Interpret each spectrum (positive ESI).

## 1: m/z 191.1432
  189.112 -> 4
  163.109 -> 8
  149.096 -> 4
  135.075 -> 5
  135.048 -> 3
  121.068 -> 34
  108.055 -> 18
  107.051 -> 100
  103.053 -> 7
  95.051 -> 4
Best ion formula, uncertain: C13H19O+. This ion alone may not settle the call. Much of the strong signal is not assigned to this ion. It comes off at 318 s.

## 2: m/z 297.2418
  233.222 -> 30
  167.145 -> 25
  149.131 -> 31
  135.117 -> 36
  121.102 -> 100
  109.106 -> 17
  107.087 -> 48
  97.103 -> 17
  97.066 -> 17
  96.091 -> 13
The ion is C18H33O3+. It comes off at 405 s.

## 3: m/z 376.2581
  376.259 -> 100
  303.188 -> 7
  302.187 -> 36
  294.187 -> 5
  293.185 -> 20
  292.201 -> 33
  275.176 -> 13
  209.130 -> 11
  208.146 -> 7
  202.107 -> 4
Best ion formula, uncertain: C21H34N3O3+. A better scan would help confirm this. It comes off at 314 s.

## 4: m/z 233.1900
  179.102 -> 7
  163.114 -> 16
  149.098 -> 8 C10H13O+ (C6H12 lost)
  136.086 -> 11
  135.081 -> 30 C9H11O+ (C7H14 lost)
  123.115 -> 4
  121.064 -> 12 C8H9O+ (C8H16 lost)
  108.054 -> 11
  107.050 -> 100 C7H7O+ (C9H18 lost)
  105.070 -> 8 C8H9+ (C8H16O lost)
Best ion formula, uncertain: C16H25O+. This spectrum alone may not be enough to confirm it. It comes off at 379 s.

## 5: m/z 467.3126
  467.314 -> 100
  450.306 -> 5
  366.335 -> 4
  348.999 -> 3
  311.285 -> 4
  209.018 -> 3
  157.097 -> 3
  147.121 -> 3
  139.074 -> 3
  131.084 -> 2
Best ion formula, uncertain: C28H44NaO4+. This ion alone may not settle the call. It comes off at 414 s.

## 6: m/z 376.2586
  376.258 -> 100 precursor
  358.247 -> 3
  303.189 -> 5
  302.186 -> 32 C17H24N3O2+ (C4H10O lost)
  293.186 -> 18 C16H25N2O3+ (C5H9N lost)
  292.202 -> 28 C16H26N3O2+ from *Nc1cc(NC(=O)C(C)(C)C)cc(NC(=O)C(C)(C)C)c1
  275.175 -> 9 C16H23N2O2+ from *c1cc(NC(=O)C(C)(C)C)cc(NC(=O)C(C)(C)C)c1
  218.129 -> 7 C12H16N3O+ (C9H18O2 lost)
  209.129 -> 18 C11H17N2O2+ (C10H17NO lost)
  208.144 -> 4 C11H18N3O+ (C10H16O2 lost)
Likely CC(C)(C)C(=O)Nc1cc(NC(=O)C(C)(C)C)cc(NC(=O)C(C)(C)C)c1 (C21H33N3O3, [M+H]+). Likely class: Benzene and substituted derivatives. It comes off at 311 s.
Possible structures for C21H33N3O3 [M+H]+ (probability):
0.71 CC(C)(C)C(=O)Nc1cc(NC(=O)C(C)(C)C)cc(NC(=O)C(C)(C)C)c1
0.29 none of these

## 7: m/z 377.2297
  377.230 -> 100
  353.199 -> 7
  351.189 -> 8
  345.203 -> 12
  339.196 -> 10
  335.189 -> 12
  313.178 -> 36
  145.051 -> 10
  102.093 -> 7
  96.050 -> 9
Best ion formula, uncertain: C20H34NaO5+. A better scan would help confirm this. It comes off at 369 s.

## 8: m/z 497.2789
  497.279 -> 100 precursor
  495.568 -> 2
  494.566 -> 2
  442.221 -> 12
  441.218 -> 35 C20H33N4O5S+ (C4H8 lost)
  385.146 -> 4
  309.121 -> 2 C13H17N4O5+ (C11H24S lost)
  283.269 -> 2
  266.257 -> 2
  253.052 -> 2
[M+H]+ of C24H40N4O5S; best candidate, uncertain: Cc1c(C)c(S(=O)(=O)NC(N)=NCCCC(N)C(=O)OC(C)(C)C)c(C)c2c1OC(C)(C)CC2. A better scan would help confirm this. It comes off at 418 s.
Possible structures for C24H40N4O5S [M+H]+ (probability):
0.52 Cc1c(C)c(S(=O)(=O)NC(N)=NCCCC(N)C(=O)OC(C)(C)C)c(C)c2c1OC(C)(C)CC2
0.48 none of these

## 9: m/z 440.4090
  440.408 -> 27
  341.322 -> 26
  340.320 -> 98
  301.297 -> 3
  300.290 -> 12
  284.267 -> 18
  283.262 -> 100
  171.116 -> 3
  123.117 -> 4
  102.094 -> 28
The ion is C27H54NO3+. A better scan would help confirm this. It comes off at 404 s.

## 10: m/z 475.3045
  303.229 -> 23
  233.155 -> 10 C15H21O2+
  215.143 -> 25 C15H19O+
  207.102 -> 6 C12H15O3+
  201.126 -> 7
  189.091 -> 10 C12H13O2+
  180.111 -> 15
  179.107 -> 100 C11H15O2+
  161.098 -> 19 C11H13O+
  137.061 -> 6 C8H9O2+
Best ion formula, uncertain: C28H43O6+. It comes off at 381 s.

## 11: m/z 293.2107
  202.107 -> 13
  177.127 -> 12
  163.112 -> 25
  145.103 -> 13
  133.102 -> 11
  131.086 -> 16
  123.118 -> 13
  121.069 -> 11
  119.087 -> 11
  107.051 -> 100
The ion is C18H29O3+. A better scan would help confirm this. Much of the strong signal is not assigned to this ion. It comes off at 321 s.

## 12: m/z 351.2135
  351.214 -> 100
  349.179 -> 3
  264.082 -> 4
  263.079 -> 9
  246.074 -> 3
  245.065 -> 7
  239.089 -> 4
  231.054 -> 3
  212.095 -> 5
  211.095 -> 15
The ion is C18H32NaO5+. A better scan would help confirm this. It comes off at 314 s.

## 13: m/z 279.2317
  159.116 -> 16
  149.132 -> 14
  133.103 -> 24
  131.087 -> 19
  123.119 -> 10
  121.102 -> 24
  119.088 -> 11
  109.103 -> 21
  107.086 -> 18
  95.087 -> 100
The ion is C18H31O2+. A better scan would help confirm this. Much of the strong signal is not assigned to this ion. It comes off at 359 s.

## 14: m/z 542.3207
  484.252 -> 32
  483.248 -> 100 C23H41NaO7P+ (C3H9N lost)
  339.271 -> 6 C24H35O+
  337.276 -> 27 C21H37O3+
  337.101 -> 5
  325.251 -> 6
  255.143 -> 5
  163.148 -> 5 C12H19+
  146.983 -> 40 C2H5NaO4P+
  104.109 -> 53
C26H50NNaO7P+; most likely C26H50NO7P as [M+Na]+. No structure assigned. Likely class: Glycerophospholipids. It comes off at 351 s.

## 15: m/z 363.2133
  363.214 -> 100 precursor
  345.205 -> 5 C19H30NaO4+ (H2O lost)
  331.181 -> 7
  314.182 -> 9
  313.178 -> 34
  282.886 -> 3
  259.037 -> 3
  202.103 -> 5
  145.053 -> 10
  109.029 -> 3 C6H5O2+
Best ion formula, uncertain: C19H32NaO5+. A better scan would help confirm this. It comes off at 333 s.

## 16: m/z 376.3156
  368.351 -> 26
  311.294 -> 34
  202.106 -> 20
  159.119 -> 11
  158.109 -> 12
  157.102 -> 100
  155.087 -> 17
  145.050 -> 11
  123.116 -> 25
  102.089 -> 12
Fragments with one fitting formula: 157.102 C12H13+, 155.087 C12H11+. It comes off at 415 s.

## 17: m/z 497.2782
  497.278 -> 100 precursor
  494.560 -> 1
  443.226 -> 2
  442.218 -> 11
  441.217 -> 40 C20H33N4O5S+ (C4H8 lost)
  385.156 -> 3 C16H25N4O5S+ (C8H16 lost)
  365.171 -> 1
  309.128 -> 2
  235.048 -> 2 C9H7N4O4+
  184.080 -> 1
[M+H]+ of C24H40N4O5S; best candidate, uncertain: Cc1c(C)c(S(=O)(=O)NC(N)=NCCCC(N)C(=O)OC(C)(C)C)c(C)c2c1OC(C)(C)CC2. A better scan would help confirm this. It comes off at 420 s.
Possible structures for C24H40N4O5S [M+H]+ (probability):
0.54 Cc1c(C)c(S(=O)(=O)NC(N)=NCCCC(N)C(=O)OC(C)(C)C)c(C)c2c1OC(C)(C)CC2
0.46 none of these

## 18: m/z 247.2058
  164.119 -> 5
  163.113 -> 54 C11H15O+ (C6H12 lost)
  148.084 -> 7
  136.087 -> 5
  135.082 -> 48 C9H11O+ (C8H16 lost)
  124.089 -> 7
  121.067 -> 6
  108.057 -> 8
  107.997 -> 3
  107.051 -> 100
Best ion formula, uncertain: C17H27O+. It comes off at 398 s.

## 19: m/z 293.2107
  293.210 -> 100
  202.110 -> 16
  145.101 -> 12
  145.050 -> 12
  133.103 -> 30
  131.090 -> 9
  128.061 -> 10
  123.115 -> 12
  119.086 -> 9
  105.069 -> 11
The ion is C18H29O3+. It comes off at 348 s.

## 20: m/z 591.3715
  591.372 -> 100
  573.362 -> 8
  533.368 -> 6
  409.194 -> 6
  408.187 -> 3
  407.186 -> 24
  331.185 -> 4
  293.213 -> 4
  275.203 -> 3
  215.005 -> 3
Losses from the precursor: H2O to 573.362. It comes off at 307 s.

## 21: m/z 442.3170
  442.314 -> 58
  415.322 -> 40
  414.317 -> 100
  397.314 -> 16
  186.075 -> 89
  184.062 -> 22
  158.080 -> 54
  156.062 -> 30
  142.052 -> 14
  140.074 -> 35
No annotation. It comes off at 395 s.

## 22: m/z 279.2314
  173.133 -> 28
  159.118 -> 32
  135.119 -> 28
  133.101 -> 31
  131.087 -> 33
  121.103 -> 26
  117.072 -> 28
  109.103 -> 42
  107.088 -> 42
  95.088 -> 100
The ion is C18H31O2+. A better scan would help confirm this. Much of the strong signal is not assigned to this ion. It comes off at 364 s.

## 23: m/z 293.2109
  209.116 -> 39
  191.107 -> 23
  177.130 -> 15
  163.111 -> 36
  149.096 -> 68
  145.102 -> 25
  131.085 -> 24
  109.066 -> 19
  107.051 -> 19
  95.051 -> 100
Fragments with one fitting formula: 145.102 C11H13+, 109.066 C7H9O+. It comes off at 417 s.

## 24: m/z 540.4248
  540.426 -> 9 precursor
  366.335 -> 4 C23H44NO2+ (C8H14O4 lost)
  341.323 -> 22
  340.320 -> 100 C21H42NO2+
  300.285 -> 3
  284.267 -> 9
  283.263 -> 45 C18H35O2+
  128.109 -> 2
  123.118 -> 11 C9H15+
  102.092 -> 9 C5H12NO+
C31H58NO6+; most likely C31H57NO6 as [M+H]+. No structure assigned. It comes off at 411 s.
Possible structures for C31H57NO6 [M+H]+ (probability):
0.23 CCCCCCCCCCCCCCCC(=O)OCCN1C(C)(C)CC(OC(=O)CCC(=O)O)CC1(C)C (in silico)
0.77 none of these

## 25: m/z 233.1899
  179.114 -> 4
  163.112 -> 21 C11H15O+ (C5H10 lost)
  161.099 -> 10
  149.098 -> 4
  136.085 -> 6
  135.083 -> 40
  121.062 -> 7
  108.054 -> 6
  107.050 -> 100 C7H7O+ (C9H18 lost)
  105.076 -> 4
Best ion formula, uncertain: C16H25O+. This spectrum alone may not be enough to confirm it. It comes off at 383 s.

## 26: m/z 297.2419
  243.212 -> 24 C18H27+ (3 H2O lost)
  149.134 -> 75 C11H17+ (C7H16O3 lost)
  145.101 -> 36 C11H13+ (C7H20O3 lost)
  135.119 -> 61
  131.087 -> 25 C10H11+ (C8H22O3 lost)
  121.102 -> 68 C9H13+ (C9H20O3 lost)
  111.082 -> 23
  109.103 -> 48 C8H13+ (C10H20O3 lost)
  107.087 -> 79
  95.088 -> 100
The ion is C18H33O3+. It comes off at 390 s.

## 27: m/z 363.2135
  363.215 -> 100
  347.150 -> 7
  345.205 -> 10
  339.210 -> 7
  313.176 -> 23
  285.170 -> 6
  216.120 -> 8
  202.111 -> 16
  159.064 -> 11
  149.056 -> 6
Best ion formula, uncertain: C19H32NaO5+. A better scan would help confirm this. It comes off at 334 s.

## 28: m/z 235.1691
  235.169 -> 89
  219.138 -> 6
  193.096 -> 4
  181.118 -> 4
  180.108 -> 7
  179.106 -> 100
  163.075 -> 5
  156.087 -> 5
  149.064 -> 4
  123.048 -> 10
The ion is C15H23O2+. A better scan would help confirm this. It comes off at 365 s.

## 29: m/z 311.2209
  294.221 -> 22 C18H30O3+•
  293.213 -> 100 C18H29O3+ (H2O lost)
  293.181 -> 9
  245.192 -> 8 C17H25O+ (CH6O3 lost)
  202.112 -> 12
  179.143 -> 8 C12H19O+ (C6H12O3 lost)
  179.105 -> 7
  151.123 -> 6
  123.115 -> 12
  109.067 -> 10
C18H31O4+; most likely C18H30O4 as [M+H]+. No structure assigned. It comes off at 350 s.
Possible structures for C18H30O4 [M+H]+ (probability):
0.13 Plymuthipyranone B, CCCCCCCCCC1CC(=O)C(=C(O)CCC)C(=O)O1
0.06 Cephalosporolide H, CCCCCCCC1CCC2(CC3OC(=O)C(C)(C)C3O2)O1
0.05 3-(1-hydroxydecylidene)-6-propyloxane-2,4-dione, CCCCCCCCCC(O)=C1C(=O)CC(CCC)OC1=O
0.76 none of these

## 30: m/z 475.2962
  419.234 -> 4
  364.175 -> 14
  363.171 -> 61
  309.112 -> 3
  308.114 -> 17
  307.109 -> 95 C16H20O4P+ (C12H24 lost)
  252.050 -> 13
  251.047 -> 100 C12H12O4P+
  147.120 -> 3
C28H44O4P+; most likely C28H43O4P as [M+H]+. No structure assigned. Likely class: Organic phosphoric acids and derivatives. It comes off at 418 s.
Possible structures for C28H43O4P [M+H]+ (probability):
0.30 bis(2,4-ditert-butylphenyl) hydrogen phosphate, CC(C)(C)c1ccc(OP(=O)(O)Oc2ccc(C(C)(C)C)cc2C(C)(C)C)c(C(C)(C)C)c1
0.07 bis(2,6-ditert-butylphenyl) hydrogen phosphate, CC(C)(C)c1cccc(C(C)(C)C)c1OP(=O)(O)Oc1c(C(C)(C)C)cccc1C(C)(C)C
0.04 CC(C)(C)CC(C)(C)c1ccc(OP(=O)(O)Oc2ccc(C(C)(C)CC(C)(C)C)cc2)cc1
0.03 bis(3,5-ditert-butylphenyl) hydrogen phosphate, CC(C)(C)c1cc(OP(=O)(O)Oc2cc(C(C)(C)C)cc(C(C)(C)C)c2)cc(C(C)(C)C)c1
0.56 none of these

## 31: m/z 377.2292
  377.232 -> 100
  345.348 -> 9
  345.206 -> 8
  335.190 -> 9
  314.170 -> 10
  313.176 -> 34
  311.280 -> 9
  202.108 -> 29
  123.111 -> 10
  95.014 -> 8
Best ion formula, uncertain: C20H34NaO5+. A better scan would help confirm this. It comes off at 370 s.

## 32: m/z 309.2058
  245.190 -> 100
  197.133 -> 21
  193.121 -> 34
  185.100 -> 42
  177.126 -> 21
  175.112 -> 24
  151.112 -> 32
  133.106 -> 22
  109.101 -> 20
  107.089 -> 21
The ion is C18H29O4+. It comes off at 334 s.

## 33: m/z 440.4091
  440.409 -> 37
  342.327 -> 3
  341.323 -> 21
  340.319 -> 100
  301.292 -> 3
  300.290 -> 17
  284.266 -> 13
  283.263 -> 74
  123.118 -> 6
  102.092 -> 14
C27H54NO3+; most likely C27H53NO3 as [M+H]+. No structure assigned. It comes off at 401 s.

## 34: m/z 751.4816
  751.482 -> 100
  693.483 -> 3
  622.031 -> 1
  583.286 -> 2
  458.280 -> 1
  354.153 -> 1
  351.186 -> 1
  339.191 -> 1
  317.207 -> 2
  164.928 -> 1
Best ion formula, uncertain: C36H72NaO14+. A better scan would help confirm this. It comes off at 384 s.

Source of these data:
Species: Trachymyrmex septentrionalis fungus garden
Acquired on: maXis
Run details: method: C18 reversed phase, ESI positive, maXis Q-TOF; material: fungus garden; extract: dichloromethane:methanol 2:1
Data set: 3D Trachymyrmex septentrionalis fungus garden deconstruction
Keywords: Trachymyrmex septentrionalis, Fungus garden
Repository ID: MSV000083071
